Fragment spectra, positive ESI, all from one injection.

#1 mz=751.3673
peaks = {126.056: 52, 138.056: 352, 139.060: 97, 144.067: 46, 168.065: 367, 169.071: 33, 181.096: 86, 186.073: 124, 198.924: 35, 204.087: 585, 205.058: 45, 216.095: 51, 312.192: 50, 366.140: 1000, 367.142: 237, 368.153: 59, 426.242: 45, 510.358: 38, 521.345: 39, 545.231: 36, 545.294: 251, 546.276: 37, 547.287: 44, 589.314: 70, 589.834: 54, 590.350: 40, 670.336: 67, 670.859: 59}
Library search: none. No confident formula. Low-mass fragments fit 138.056 C7H8NO2+, 126.056 C6H8NO2+. Eluted at 2.6 min.

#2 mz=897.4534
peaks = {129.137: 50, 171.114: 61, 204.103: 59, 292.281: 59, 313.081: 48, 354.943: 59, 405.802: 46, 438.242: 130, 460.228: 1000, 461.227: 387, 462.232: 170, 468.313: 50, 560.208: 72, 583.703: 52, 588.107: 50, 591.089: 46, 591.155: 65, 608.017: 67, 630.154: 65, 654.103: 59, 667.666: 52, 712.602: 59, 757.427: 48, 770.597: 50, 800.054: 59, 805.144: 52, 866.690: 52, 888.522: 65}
[2M+Na]+ of C25H31N3O4; best candidate, uncertain: Dicoumaroyl Spermidine, O=C(C=Cc1ccc(O)cc1)NCCCCNCCCNC(=O)C=Cc1ccc(O)cc1. This ion alone may not settle the call. Confidence 0.68. Eluted at 2.8 min.
Annotated peaks: 591.155 = C32H23N4O8+; 204.103 = C12H14NO2+

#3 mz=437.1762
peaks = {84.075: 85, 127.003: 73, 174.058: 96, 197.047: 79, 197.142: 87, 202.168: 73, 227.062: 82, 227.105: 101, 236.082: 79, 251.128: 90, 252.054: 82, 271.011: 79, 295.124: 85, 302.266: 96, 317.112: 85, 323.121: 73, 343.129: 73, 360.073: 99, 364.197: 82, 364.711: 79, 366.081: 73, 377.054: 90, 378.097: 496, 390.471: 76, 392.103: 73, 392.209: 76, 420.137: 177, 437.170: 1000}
Ion formula probably C24H25N2O6+. A better scan would help confirm this. Eluted at 3.2 min.

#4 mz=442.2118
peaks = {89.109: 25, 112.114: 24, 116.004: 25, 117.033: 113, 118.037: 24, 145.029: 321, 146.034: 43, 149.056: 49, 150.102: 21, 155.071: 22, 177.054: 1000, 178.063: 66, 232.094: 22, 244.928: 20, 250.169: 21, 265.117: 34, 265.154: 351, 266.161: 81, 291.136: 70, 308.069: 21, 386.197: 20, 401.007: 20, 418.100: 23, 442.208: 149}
Ion formula probably C24H34KO5+. What was isolated is the M+1 isotope of that ion. Confidence 0.50. Eluted at 3.5 min.

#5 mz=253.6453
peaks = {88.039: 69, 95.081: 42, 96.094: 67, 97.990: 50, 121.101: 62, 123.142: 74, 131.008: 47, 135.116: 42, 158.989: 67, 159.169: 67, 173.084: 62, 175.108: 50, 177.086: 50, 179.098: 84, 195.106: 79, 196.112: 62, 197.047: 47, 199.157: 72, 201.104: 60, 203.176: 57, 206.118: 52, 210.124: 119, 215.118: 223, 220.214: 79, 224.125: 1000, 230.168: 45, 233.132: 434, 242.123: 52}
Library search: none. No confident formula. Eluted at 4.9 min.

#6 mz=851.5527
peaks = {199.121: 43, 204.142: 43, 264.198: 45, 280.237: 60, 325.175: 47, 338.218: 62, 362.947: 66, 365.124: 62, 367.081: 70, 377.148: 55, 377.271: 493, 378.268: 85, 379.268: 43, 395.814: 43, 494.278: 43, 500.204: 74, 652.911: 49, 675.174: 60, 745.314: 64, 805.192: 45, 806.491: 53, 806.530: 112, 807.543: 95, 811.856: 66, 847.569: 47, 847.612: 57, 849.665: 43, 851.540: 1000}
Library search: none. No confident formula. Mass differences fit CH3NO to 806.530, C2H7N to 806.491. Eluted at 6.8 min.

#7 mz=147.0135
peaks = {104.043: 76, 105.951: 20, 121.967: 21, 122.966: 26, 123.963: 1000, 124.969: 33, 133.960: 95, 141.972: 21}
Reads as inorganic or metal-containing ion. Confidence 0.80. Eluted at 9.2 min.

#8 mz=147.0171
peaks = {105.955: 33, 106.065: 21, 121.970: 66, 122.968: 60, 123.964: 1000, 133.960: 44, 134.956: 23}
Reads as inorganic or metal-containing ion. Confidence 0.80. Eluted at 9.8 min.

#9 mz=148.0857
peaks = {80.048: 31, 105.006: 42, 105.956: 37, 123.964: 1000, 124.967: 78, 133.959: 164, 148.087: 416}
Reads as inorganic or metal-containing ion. Confidence 0.80. Eluted at 10.2 min.

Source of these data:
Source: Homo sapiens
Mass spectrometer: impact
Study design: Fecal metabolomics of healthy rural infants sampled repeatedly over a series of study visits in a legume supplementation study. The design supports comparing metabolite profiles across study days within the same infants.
Run details: extract: ethanol-water (9:1); method: C18 reverse phase, ESI positive, Maxis Impact HD; time: day 2; material: feces; clinical group: healthy
Project: Malawi Legume Study
